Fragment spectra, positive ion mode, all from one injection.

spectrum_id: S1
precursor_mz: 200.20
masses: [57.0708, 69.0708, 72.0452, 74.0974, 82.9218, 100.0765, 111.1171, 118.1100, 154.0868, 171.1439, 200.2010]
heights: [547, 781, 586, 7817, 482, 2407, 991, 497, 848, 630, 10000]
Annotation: Low-mass fragments fit 111.1171 C8H15+, 100.0765 C5H10NO+, 74.0974 C4H12N+, 72.0452 C3H6NO+, 69.0708 C5H9+, 57.0708 C4H9+. No confident formula. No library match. Elutes at 3.9 min.

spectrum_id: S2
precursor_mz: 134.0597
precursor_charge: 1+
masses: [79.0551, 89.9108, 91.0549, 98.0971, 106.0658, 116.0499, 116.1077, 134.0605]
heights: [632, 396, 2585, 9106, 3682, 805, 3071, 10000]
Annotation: Low-mass fragments fit 116.0499 C8H6N+, 106.0658 C7H8N+, 91.0549 C7H7+, 79.0551 C6H7+. Commonly read as 91.0549 (benzyl or tropylium), though other structures fit. No confident formula. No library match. Elutes at 3.7 min.

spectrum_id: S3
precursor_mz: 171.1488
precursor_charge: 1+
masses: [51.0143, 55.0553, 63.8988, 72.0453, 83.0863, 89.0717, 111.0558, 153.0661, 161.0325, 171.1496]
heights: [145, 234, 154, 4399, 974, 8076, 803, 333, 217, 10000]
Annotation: Low-mass fragments fit 89.0717 C3H9N2O+, 83.0863 C6H11+, 72.0453 C3H6NO+. No confident formula. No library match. Elutes at 4.3 min.

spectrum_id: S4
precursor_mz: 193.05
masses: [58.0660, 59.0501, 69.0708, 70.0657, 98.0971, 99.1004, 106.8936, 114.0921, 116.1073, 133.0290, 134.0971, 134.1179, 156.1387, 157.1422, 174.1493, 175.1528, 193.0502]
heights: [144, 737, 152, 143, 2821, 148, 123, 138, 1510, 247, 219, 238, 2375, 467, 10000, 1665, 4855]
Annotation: Low-mass fragments fit 59.0501 C3H7O+. No confident formula. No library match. Elutes at 4.0 min.

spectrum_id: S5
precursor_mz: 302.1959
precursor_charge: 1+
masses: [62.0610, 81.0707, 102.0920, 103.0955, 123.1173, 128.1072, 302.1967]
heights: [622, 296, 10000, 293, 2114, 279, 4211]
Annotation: Low-mass fragments fit 123.1173 C9H15+, 62.0610 C2H8NO+. No confident formula. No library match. Elutes at 3.9 min.

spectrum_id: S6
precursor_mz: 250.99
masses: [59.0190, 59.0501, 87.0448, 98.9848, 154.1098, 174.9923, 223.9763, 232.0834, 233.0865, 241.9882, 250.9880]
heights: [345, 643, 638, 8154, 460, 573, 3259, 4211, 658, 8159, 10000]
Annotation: Reads as inorganic or metal-containing ion. This scan alone may not settle the call. Elutes at 4.1 min.

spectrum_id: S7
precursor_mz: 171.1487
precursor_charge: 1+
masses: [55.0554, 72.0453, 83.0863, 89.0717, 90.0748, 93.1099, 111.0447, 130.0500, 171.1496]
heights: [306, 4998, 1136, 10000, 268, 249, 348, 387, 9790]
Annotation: Low-mass fragments fit 89.0717 C3H9N2O+, 83.0863 C6H11+, 72.0453 C3H6NO+. No confident formula. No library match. Elutes at 3.8 min.

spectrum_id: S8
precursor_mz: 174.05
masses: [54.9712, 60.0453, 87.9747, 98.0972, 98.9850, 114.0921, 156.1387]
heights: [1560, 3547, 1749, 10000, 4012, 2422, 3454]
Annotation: Low-mass fragments fit 60.0453 C2H6NO+. No confident formula. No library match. Elutes at 3.8 min.

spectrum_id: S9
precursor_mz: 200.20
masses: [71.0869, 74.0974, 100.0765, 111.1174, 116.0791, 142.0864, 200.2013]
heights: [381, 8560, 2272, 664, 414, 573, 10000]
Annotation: Low-mass fragments fit 111.1174 C8H15+, 100.0765 C5H10NO+, 74.0974 C4H12N+. No confident formula. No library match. Elutes at 4.3 min.

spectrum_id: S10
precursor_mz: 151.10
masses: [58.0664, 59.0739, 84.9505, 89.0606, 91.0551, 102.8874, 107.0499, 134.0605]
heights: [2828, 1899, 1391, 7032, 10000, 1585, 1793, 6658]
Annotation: Low-mass fragments fit 107.0499 C7H7O+, 91.0551 C7H7+, 58.0664 C3H8N+. Commonly read as 91.0551 (benzyl or tropylium), though other structures fit. No confident formula. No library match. Elutes at 4.3 min.

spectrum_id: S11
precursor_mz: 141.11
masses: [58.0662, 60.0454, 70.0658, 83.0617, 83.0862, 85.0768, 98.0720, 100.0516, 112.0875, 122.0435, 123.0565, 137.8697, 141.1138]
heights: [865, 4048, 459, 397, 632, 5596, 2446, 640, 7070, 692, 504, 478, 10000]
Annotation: No confident formula. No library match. Elutes at 3.9 min.

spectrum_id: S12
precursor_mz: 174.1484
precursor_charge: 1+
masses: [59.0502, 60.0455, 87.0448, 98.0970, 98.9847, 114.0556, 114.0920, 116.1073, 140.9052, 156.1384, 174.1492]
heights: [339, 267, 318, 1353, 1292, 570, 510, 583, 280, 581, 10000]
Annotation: Low-mass fragments fit 98.0970 C6H12N+, 87.0448 C4H7O2+, 60.0455 C2H6NO+, 59.0502 C3H7O+. No confident formula. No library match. Elutes at 3.7 min.

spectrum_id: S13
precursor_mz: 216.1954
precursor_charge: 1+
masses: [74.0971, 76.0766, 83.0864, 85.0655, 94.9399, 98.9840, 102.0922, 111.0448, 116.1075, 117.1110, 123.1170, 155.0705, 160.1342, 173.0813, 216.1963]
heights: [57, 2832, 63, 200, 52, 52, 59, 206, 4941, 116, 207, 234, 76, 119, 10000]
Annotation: Low-mass fragments fit 76.0766 C3H10NO+. No confident formula. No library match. Elutes at 4.2 min.

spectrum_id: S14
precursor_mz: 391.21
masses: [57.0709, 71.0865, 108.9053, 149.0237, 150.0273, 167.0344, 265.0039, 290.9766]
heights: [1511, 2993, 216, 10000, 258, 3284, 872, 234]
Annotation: Low-mass fragments fit 71.0865 C5H11+, 57.0709 C4H9+. No confident formula. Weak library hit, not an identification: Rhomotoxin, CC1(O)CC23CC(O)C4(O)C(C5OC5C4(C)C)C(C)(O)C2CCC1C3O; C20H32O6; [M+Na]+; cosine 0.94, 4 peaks. Elutes at 4.3 min.

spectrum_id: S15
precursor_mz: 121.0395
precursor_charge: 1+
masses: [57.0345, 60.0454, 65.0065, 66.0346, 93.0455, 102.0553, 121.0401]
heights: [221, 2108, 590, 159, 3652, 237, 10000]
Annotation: Low-mass fragments fit 60.0454 C2H6NO+, 57.0345 C3H5O+. No confident formula. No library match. Elutes at 3.9 min.

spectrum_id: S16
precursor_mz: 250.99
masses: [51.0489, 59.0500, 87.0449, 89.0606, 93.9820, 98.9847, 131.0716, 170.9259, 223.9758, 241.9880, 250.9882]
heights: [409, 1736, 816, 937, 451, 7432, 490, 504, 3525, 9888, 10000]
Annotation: Reads as inorganic or metal-containing ion. Elutes at 3.8 min.

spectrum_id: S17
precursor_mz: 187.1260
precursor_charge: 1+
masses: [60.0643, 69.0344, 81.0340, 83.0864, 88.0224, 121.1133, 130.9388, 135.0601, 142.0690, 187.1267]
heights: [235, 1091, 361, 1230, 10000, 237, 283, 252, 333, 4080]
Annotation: Low-mass fragments fit 83.0864 C6H11+. No confident formula. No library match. Elutes at 4.0 min.

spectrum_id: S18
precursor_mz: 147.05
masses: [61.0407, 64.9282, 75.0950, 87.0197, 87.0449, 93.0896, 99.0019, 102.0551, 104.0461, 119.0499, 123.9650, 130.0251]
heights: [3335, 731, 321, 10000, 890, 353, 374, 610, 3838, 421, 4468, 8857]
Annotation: Low-mass fragments fit 87.0449 C4H7O2+. No confident formula. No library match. Elutes at 3.6 min.

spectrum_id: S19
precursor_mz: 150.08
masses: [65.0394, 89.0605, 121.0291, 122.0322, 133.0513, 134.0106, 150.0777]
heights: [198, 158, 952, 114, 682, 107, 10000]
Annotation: No confident formula. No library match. Elutes at 3.7 min.

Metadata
Species: Mesorhizobium_sp
Instrument: Q Exactive
Preparation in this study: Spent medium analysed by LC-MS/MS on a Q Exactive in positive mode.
Run details: material: spent medium; treatment: bacterial isolate incubation in plant exudates; strain: URHA0056; method: Q Exactive, positive mode, LC-MS/MS
Study: Avena isolates exudates uptake
Tags: Avena, isolates, exudates, uptake
